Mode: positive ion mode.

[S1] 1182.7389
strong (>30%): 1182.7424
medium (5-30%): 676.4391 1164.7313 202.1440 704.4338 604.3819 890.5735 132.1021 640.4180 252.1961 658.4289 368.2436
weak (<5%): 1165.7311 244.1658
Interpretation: Neutral losses: H2O to 1164.7313. Fragments with one fitting formula: 132.1021 C6H14NO2+. It comes off at 5.9 min.

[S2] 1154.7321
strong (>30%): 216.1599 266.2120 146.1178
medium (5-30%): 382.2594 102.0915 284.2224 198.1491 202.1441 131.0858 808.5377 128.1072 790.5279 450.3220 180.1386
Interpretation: Fragments with one fitting formula: 146.1178 C7H16NO2+, 131.0858 C10H11+, 128.1072 C7H14NO+, 102.0915 C5H12NO+. It comes off at 5.9 min.

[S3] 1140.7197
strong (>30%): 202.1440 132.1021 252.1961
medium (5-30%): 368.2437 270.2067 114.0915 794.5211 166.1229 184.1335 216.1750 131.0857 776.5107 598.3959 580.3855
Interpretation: [M+H]+ of C64H101NO16; a weak lead is Linearmycin A, CC(=CC=CC=CC=CCCC=CC(C)C(O)C(C)C(O)C=CC=CC=CC=CC=CCC(O)C(C)C(=O)CC(O)CC(O)CC(O)C=CCC(O)CC(O)CC(O)CC(O)C=CCC(O)C=CCC(O)CC(O)CCCN)C(=O)O or something close to it. (p = 0.51). It comes off at 5.9 min.
Peak assignments: 114.0915 C6H12NO+; 131.0857 C10H11+; 132.1021 C6H14NO2+; 166.1229 C10H16NO+; 184.1335 C10H18NO2+; 202.1440 C10H20NO3+; 216.1750 C15H22N+; 252.1961 C15H26NO2+; 270.2067 C15H28NO3+; 368.2437 C20H34NO5+; 776.5107 C47H70NO8+; 794.5211 C47H72NO9+
Chance of each structure for C64H101NO16 [M+H]+: Linearmycin A, CC(=CC=CC=CC=CCCC=CC(C)C(O)C(C)C(O)C=CC=CC=CC=CC=CCC(O)C(C)C(=O)CC(O)CC(O)CC(O)C=CCC(O)CC(O)CC(O)CC(O)C=CCC(O)C=CCC(O)CC(O)CCCN)C(=O)O (0.11); something else (0.89)

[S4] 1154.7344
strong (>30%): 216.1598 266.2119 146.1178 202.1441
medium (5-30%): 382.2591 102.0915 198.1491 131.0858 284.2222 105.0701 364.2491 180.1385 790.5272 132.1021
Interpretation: Fragments with one fitting formula: 146.1178 C7H16NO2+, 132.1021 C6H14NO2+, 131.0858 C10H11+, 105.0701 C8H9+, 102.0915 C5H12NO+. It comes off at 6.0 min.

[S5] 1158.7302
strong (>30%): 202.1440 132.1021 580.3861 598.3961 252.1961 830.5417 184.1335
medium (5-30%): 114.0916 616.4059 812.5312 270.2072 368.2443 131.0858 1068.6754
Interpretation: Ion formula probably C64H104NO17+. This ion alone may not settle the call. (p = 0.82). It comes off at 5.9 min.
Peak assignments: 114.0916 C6H12NO+; 131.0858 C10H11+; 132.1021 C6H14NO2+; 184.1335 C10H18NO2+; 202.1440 C10H20NO3+; 252.1961 C15H26NO2+; 270.2072 C15H28NO3+; 368.2443 C20H34NO5+; 812.5312 C47H74NO10+; 830.5417 C47H76NO11+; 1068.6754 C64H94NO12+

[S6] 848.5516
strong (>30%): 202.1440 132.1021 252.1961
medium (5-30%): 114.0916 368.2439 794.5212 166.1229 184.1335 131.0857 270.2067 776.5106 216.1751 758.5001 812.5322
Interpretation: C47H78NO12+; most likely C47H77NO12 as [M+H]+. No structure assigned. (p = 0.83). It comes off at 6.0 min.
Peak assignments: 114.0916 C6H12NO+; 131.0857 C10H11+; 132.1021 C6H14NO2+; 166.1229 C10H16NO+; 184.1335 C10H18NO2+; 202.1440 C10H20NO3+; 216.1751 C15H22N+; 252.1961 C15H26NO2+; 270.2067 C15H28NO3+; 368.2439 C20H34NO5+; 758.5001 C47H68NO7+; 776.5106 C47H70NO8+; 794.5212 C47H72NO9+; 812.5322 C47H74NO10+

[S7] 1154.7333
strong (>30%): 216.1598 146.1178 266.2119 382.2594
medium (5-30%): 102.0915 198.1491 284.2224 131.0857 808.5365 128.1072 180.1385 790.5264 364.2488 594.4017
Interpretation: Fragments with one fitting formula: 146.1178 C7H16NO2+, 131.0857 C10H11+, 128.1072 C7H14NO+, 102.0915 C5H12NO+. It comes off at 5.9 min.

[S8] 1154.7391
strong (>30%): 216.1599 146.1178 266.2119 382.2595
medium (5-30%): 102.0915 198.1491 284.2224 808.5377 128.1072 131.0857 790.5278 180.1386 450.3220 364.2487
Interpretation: Fragments with one fitting formula: 146.1178 C7H16NO2+, 131.0857 C10H11+, 128.1072 C7H14NO+, 102.0915 C5H12NO+. It comes off at 5.9 min.

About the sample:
Species: Streptomyces sp.
Instrument: Q Exactive
Study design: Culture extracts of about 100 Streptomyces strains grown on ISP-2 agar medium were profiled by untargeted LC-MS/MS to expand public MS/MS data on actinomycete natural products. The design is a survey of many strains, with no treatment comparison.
Medium: ISP-2 agar
Extract: methanol
Method: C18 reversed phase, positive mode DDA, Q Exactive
Material: culture extract
Time: 14 days
Project: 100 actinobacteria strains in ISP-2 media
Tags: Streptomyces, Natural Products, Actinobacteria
